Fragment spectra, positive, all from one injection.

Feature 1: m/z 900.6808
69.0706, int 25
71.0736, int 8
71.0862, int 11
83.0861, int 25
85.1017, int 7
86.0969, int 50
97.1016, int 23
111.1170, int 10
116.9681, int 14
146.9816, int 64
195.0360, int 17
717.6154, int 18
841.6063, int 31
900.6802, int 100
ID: Small ions: 111.1170 C8H15+, 97.1016 C7H13+, 86.0969 C5H12N+, 85.1017 C6H13+, 83.0861 C6H11+, 71.0862 C5H11+, 69.0706 C5H9+. Formula: undetermined. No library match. Retention 971 s.

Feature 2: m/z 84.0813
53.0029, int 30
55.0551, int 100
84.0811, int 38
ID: Best ion formula, uncertain: C5H10N+. Retention 972 s.
Assigned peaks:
  55.0551 C4H7+ (CH3N lost)
  84.0811 precursor

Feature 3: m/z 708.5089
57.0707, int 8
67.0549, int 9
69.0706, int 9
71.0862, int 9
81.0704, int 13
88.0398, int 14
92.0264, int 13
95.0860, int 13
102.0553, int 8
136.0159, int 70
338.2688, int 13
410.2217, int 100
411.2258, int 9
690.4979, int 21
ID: Small ions: 102.0553 C4H8NO2+, 95.0860 C7H11+, 88.0398 C3H6NO2+, 81.0704 C6H9+, 71.0862 C5H11+, 69.0706 C5H9+. Formula: undetermined. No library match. Retention 973 s.

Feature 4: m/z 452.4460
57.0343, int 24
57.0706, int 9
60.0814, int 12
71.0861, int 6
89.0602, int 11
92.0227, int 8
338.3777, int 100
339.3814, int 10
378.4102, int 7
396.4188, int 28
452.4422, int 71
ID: Small ions: 89.0602 C4H9O2+, 71.0861 C5H11+, 60.0814 C3H10N+. Formula: undetermined. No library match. Retention 974 s.

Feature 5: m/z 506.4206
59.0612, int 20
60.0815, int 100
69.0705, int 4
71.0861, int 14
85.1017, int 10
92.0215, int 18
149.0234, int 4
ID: Best ion formula, uncertain: C31H56NO4+. The call may need more than this one scan. Retention 974 s.
Assigned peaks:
  69.0705 C5H9+
  71.0861 C5H11+
  85.1017 C6H13+
  149.0234 C8H5O3+

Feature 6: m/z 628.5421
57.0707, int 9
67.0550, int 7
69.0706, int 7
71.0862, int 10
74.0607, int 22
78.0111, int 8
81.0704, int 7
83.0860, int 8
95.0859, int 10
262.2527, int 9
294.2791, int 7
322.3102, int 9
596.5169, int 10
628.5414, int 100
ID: Mass differences fit CH4O to 596.5169. Small ions: 95.0859 C7H11+, 83.0860 C6H11+, 81.0704 C6H9+, 74.0607 C3H8NO+, 71.0862 C5H11+, 69.0706 C5H9+. Formula: undetermined. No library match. Retention 975 s.

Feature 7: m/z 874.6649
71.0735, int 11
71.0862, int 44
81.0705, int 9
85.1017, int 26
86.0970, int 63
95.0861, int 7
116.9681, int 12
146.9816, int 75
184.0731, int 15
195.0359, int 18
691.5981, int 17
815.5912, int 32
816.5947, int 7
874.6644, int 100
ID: Best ion formula, uncertain: C50H94NNaO7P+. Retention 975 s.
Assigned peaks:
  71.0862 C5H11+
  81.0705 C6H9+
  85.1017 C6H13+
  86.0970 C5H12N+
  95.0861 C7H11+
  146.9816 C2H5NaO4P+
  874.6644 precursor

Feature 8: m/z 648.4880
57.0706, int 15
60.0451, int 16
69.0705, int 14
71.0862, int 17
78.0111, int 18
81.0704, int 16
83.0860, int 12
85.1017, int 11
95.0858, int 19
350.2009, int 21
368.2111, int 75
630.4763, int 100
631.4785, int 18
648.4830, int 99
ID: Small ions: 95.0858 C7H11+, 85.1017 C6H13+, 83.0860 C6H11+, 81.0704 C6H9+, 71.0862 C5H11+, 69.0705 C5H9+. Ranked ion formulas (unconfirmed): C35H70NO7S+ (score 0.09, explains 71%). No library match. Retention 976 s.

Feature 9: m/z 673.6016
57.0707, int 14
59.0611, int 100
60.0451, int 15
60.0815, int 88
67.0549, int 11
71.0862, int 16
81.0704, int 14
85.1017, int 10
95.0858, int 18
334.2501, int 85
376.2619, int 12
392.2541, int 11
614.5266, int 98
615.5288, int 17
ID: Small ions: 95.0858 C7H11+, 85.1017 C6H13+, 81.0704 C6H9+, 71.0862 C5H11+. Formula: undetermined. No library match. Retention 976 s.

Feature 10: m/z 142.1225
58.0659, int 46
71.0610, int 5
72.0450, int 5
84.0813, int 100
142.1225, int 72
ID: C8H16NO+; most likely C8H15NO as [M+H]+. No structure assigned. Retention 976 s.
Assigned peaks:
  58.0659 C3H8N+ (C5H8O lost)
  72.0450 C3H6NO+ (C5H10 lost)
  84.0813 C5H10N+ (C3H6O lost)
  142.1225 precursor

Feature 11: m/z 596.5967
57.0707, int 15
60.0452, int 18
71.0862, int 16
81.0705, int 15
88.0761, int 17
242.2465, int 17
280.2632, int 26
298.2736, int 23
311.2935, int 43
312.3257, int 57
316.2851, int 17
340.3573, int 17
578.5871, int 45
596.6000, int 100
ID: Ion formula C38H78NO3+; adduct and structure open. Retention 977 s.

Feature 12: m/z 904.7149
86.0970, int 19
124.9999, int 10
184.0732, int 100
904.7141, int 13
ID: C54H99NO7P+; most likely C54H98NO7P as [M+H]+. No structure assigned. Retention 977 s.
Assigned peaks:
  86.0970 C5H12N+
  124.9999 C2H6O4P+
  184.0732 C5H15NO4P+
  904.7141 precursor

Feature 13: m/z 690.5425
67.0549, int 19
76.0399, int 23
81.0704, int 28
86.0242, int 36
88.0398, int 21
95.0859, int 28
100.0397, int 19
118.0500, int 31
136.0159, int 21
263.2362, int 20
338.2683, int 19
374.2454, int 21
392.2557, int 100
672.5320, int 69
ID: Small ions: 118.0500 C4H8NO3+, 100.0397 C4H6NO2+, 95.0859 C7H11+, 88.0398 C3H6NO2+, 86.0242 C3H4NO2+, 81.0704 C6H9+, 76.0399 C2H6NO2+. Formula: undetermined. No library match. Retention 978 s.

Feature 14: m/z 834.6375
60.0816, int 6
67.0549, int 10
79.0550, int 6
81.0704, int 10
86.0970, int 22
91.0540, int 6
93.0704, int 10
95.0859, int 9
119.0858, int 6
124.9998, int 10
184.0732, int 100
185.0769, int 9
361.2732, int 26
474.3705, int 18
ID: C49H89NO7P+; most likely C49H88NO7P as [M+H]+. No structure assigned. Retention 978 s.
Assigned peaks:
  60.0816 C3H10N+
  67.0549 C5H7+
  79.0550 C6H7+
  81.0704 C6H9+
  86.0970 C5H12N+
  91.0540 C7H7+
  93.0704 C7H9+
  95.0859 C7H11+
  119.0858 C9H11+
  124.9998 C2H6O4P+
  184.0732 C5H15NO4P+
  474.3705 C30H50O4+•

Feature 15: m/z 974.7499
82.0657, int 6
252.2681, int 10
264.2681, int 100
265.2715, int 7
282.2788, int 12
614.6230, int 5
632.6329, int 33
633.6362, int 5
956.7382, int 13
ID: Ion formula C54H104NO13+; adduct and structure open. Retention 979 s.

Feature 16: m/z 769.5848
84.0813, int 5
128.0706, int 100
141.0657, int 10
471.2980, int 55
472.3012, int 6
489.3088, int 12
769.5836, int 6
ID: Best ion formula, uncertain: C43H82N2O7P+. This ion alone may not settle the call. Retention 980 s.
Assigned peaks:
  84.0813 C5H10N+
  128.0706 C6H10NO2+
  141.0657 C6H9N2O2+
  489.3088 C24H46N2O6P+
  769.5836 precursor

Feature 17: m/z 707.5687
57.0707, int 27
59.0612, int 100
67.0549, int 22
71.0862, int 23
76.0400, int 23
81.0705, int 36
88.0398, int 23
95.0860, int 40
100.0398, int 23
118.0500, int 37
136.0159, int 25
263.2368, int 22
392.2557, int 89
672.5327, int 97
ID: Mass differences fit H2O + NH3 to 672.5327. Small ions: 118.0500 C4H8NO3+, 100.0398 C4H6NO2+, 95.0860 C7H11+, 88.0398 C3H6NO2+, 81.0705 C6H9+, 76.0400 C2H6NO2+, 71.0862 C5H11+, 67.0549 C5H7+. Formula: undetermined. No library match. Retention 980 s.

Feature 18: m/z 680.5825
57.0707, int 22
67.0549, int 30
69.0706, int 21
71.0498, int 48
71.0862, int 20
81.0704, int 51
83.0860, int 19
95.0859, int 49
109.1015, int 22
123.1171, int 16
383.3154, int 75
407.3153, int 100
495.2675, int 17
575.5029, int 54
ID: Ion formula C41H78NO6+; adduct and structure open. Likely class: Glycerolipids. Retention 980 s.
Assigned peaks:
  57.0707 C4H9+
  67.0549 C5H7+
  69.0706 C5H9+
  71.0498 C4H7O+
  71.0862 C5H11+
  81.0704 C6H9+
  83.0860 C6H11+
  95.0859 C7H11+
  109.1015 C8H13+
  123.1171 C9H15+

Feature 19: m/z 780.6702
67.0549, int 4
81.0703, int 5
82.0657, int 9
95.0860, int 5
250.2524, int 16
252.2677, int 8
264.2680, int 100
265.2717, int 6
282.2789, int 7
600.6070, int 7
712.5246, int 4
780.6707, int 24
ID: Best ion formula, uncertain: C47H90NO7+. Retention 980 s.

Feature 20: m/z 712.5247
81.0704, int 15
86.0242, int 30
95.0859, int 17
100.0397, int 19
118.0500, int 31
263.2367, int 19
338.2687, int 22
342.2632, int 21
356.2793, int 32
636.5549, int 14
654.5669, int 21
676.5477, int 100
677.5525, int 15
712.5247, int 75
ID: Small ions: 118.0500 C4H8NO3+, 100.0397 C4H6NO2+, 95.0859 C7H11+, 86.0242 C3H4NO2+, 81.0704 C6H9+. Formula: undetermined. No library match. Retention 981 s.

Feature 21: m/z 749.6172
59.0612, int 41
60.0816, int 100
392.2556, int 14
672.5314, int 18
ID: Best ion formula, uncertain: C41H86N2O7P+. This ion alone may not settle the call. Retention 981 s.
Assigned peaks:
  59.0612 C2H7N2+
  60.0816 C3H10N+

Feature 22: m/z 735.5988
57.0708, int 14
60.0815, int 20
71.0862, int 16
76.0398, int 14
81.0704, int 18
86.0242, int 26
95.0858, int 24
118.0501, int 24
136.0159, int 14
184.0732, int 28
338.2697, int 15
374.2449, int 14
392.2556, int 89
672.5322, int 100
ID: Small ions: 118.0501 C4H8NO3+, 95.0858 C7H11+, 86.0242 C3H4NO2+, 81.0704 C6H9+, 76.0398 C2H6NO2+, 71.0862 C5H11+. Formula: undetermined. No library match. Retention 981 s.

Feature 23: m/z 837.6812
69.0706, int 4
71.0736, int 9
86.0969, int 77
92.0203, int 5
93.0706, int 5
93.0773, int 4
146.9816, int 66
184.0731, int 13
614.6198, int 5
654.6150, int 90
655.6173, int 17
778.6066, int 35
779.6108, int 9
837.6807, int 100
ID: Best ion formula, uncertain: C47H95N2NaO6P+. Retention 981 s.
Assigned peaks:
  69.0706 C5H9+
  86.0969 C5H12N+
  93.0706 C7H9+
  146.9816 C2H5NaO4P+
  837.6807 precursor

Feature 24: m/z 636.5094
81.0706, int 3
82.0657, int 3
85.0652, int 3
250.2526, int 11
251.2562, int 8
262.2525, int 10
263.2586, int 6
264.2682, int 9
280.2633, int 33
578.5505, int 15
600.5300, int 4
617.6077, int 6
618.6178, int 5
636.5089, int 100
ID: Small ions: 85.0652 C5H9O+, 82.0657 C5H8N+. Formula: undetermined. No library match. Retention 982 s.

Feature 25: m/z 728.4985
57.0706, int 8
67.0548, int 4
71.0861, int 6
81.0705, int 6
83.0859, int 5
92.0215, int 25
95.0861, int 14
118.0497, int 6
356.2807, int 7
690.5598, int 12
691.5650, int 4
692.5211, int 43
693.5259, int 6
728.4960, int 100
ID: Small ions: 118.0497 C4H8NO3+, 95.0861 C7H11+, 83.0859 C6H11+, 81.0705 C6H9+, 71.0861 C5H11+, 67.0548 C5H7+. Formula: undetermined. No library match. Retention 982 s.

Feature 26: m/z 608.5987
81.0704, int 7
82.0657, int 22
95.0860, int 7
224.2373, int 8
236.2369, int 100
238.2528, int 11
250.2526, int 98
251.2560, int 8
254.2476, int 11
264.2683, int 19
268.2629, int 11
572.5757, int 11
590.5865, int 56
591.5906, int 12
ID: Ion formula C39H78NO3+; adduct and structure open. Retention 983 s.

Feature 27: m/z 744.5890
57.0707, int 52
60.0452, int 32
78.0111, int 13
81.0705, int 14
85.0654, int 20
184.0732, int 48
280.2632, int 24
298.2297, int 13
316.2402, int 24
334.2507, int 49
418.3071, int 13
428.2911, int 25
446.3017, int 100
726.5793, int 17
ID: Mass differences fit H2O to 726.5793. Small ions: 85.0654 C5H9O+, 81.0705 C6H9+. Formula: undetermined. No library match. Retention 984 s.

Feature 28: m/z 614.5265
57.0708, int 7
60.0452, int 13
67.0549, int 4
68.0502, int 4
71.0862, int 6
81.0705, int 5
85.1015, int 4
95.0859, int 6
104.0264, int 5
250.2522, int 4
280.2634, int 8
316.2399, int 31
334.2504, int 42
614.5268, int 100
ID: Best ion formula, uncertain: C38H73KNO2+. This ion alone may not settle the call. Retention 985 s.

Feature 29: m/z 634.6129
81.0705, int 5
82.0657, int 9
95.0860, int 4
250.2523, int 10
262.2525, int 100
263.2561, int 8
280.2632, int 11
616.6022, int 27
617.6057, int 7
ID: Ion formula C41H80NO3+; adduct and structure open. Retention 985 s.

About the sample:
Sample origin: Homo sapiens
Mass spectrometer: Q-Exactive MS
Study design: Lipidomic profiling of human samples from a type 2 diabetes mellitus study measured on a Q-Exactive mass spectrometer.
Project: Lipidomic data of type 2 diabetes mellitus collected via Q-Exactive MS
